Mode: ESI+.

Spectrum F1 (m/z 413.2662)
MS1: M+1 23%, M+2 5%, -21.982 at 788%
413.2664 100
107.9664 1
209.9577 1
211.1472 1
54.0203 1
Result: Composition C24H38NaO4+; not identified further. This ion alone may not settle the call. Retention time: 917 s. Energy setting: 30.

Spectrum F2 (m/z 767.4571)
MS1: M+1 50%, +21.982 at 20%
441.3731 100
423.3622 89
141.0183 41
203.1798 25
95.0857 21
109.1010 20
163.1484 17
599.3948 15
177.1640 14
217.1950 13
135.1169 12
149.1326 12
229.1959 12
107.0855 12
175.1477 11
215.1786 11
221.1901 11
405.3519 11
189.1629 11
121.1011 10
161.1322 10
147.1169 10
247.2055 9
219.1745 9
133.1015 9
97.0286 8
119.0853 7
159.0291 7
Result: [M+H]+ of C41H66O13; probably Soyasaponin IV, CC1(C)CC(O)C2(C)CCC3(C)C(=CCC4C5(C)CCC(OC6OC(C(=O)O)C(O)C(O)C6OC6OCC(O)C(O)C6O)C(C)(CO)C5CCC43C)C2C1 or a near isomer. Confidence 0.81. Retention time: 912 s. Energy setting: 30.
Chance of each structure for C41H66O13 [M+H]+: 0.30 Soyasaponin IV, CC1(C)CC(O)C2(C)CCC3(C)C(=CCC4C5(C)CCC(OC6OC(C(=O)O)C(O)C(O)C6OC6OCC(O)C(O)C6O)C(C)(CO)C5CCC43C)C2C1 | 0.05 CC1(C)CC(O)C2(C)CCC3(C)C(=CCC4C5(C)CCC(OC6OC(C(=O)O)C(O)C(O)C6OC6OC(CO)C(O)C6O)C(C)(CO)C5CCC43C)C2C1 | 0.65 none of these
Peaks: 95.0857 C7H11+ | 97.0286 C5H5O2+ | 107.0855 C8H11+ | 109.1010 C8H13+ | 119.0853 C9H11+ | 121.1011 C9H13+ | 133.1015 C10H13+ | 135.1169 C10H15+ | 141.0183 C6H5O4+ | 147.1169 C11H15+ | 149.1326 C11H17+ | 159.0291 C6H7O5+ | 161.1322 C12H17+ | 163.1484 C12H19+ | 175.1477 C13H19+ | 177.1640 C13H21+ | 203.1798 C15H23+ | 215.1786 C16H23+ | 217.1950 C16H25+ | 219.1745 C15H23O+ | 221.1901 C15H25O+ | 229.1959 C17H25+ | 247.2055 C17H27O+ | 405.3519 C30H45+ | 423.3622 C30H47O+ | 441.3731 C30H49O2+ | 599.3948 C36H55O7+

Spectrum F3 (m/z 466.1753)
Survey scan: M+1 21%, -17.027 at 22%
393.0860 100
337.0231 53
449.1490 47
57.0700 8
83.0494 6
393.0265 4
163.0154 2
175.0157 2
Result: Losses from the precursor: NH3 to 449.1490. Ranked ion formulas (unconfirmed): C19H34NO8P2+ (score 0.52, explains 91%); C24H30NNaO5P+ (score 0.09, explains 91%). Top candidate: [M+NH4]+ of C19H30O8P2. Under C19H34NO8P2+: peaks explained: 449.1490 C19H31O8P2+, 393.0860 C15H23O8P2+, 337.0231 C11H15O8P2+, 83.0494 C5H7O+, 57.0700 C4H9+. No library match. Retention time: 913 s. Energy setting: 30.

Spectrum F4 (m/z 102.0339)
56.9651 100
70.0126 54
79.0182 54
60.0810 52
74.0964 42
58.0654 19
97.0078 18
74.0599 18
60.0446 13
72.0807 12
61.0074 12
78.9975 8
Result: Formula: undetermined. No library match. The spectrum may be mixed. Retention time: 914 s. Energy setting: 30.

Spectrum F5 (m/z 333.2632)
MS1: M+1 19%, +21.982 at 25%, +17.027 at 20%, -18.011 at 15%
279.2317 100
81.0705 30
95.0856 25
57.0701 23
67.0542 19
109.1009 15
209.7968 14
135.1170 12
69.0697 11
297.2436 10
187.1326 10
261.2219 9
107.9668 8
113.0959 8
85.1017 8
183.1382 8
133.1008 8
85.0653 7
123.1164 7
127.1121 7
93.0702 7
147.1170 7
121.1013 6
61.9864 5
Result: C18H37O5+; most likely C18H36O5 as [M+H]+. No structure assigned. Likely class: Fatty Acyls. Confidence 0.93. Retention time: 912 s. Energy setting: 30.
Chance of each structure for C18H36O5 [M+H]+: 0.09 9,11,12-trihydroxyoctadecanoic acid, CCCCCCC(O)C(O)CC(O)CCCCCCCC(=O)O | 0.06 10,11,12-trihydroxyoctadecanoic acid, CCCCCCC(O)C(O)C(O)CCCCCCCCC(=O)O | 0.05 9,10,12-trihydroxyoctadecanoic acid, CCCCCCC(O)CC(O)C(O)CCCCCCCC(=O)O | 0.80 none of these
Peaks: 57.0701 C4H9+ | 67.0542 C5H7+ | 69.0697 C5H9+ | 81.0705 C6H9+ | 85.0653 C5H9O+ | 85.1017 C6H13+ | 93.0702 C7H9+ | 95.0856 C7H11+ | 109.1009 C8H13+ | 113.0959 C7H13O+ | 121.1013 C9H13+ | 123.1164 C9H15+ | 127.1121 C8H15O+ | 133.1008 C10H13+ | 135.1170 C10H15+ | 147.1170 C11H15+ | 183.1382 C11H19O2+ | 187.1326 C10H19O3+ | 261.2219 C18H29O+ (loss of H8O4) | 279.2317 C18H31O2+ (loss of 3 H2O) | 297.2436 C18H33O3+ (loss of 2 H2O)

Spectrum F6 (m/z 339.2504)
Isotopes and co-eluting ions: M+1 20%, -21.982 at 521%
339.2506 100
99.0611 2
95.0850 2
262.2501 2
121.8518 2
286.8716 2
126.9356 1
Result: Composition C18H36NaO4+; not identified further. This ion alone may not settle the call. Retention time: 914 s. Energy setting: 30.

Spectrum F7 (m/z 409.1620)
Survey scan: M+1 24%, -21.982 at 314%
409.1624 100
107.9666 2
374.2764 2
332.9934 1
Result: Composition C22H26NaO6+; not identified further. This ion alone may not settle the call. Retention time: 915 s. Energy setting: 30.

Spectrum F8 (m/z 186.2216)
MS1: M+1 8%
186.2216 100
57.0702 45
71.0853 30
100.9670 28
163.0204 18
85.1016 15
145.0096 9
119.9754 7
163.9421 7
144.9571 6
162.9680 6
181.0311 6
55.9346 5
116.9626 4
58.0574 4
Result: Composition C12H28N+; not identified further. Retention time: 914 s. Energy setting: 30.

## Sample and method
Instrument: Thermo Q Exactive Orbitrap
Sample: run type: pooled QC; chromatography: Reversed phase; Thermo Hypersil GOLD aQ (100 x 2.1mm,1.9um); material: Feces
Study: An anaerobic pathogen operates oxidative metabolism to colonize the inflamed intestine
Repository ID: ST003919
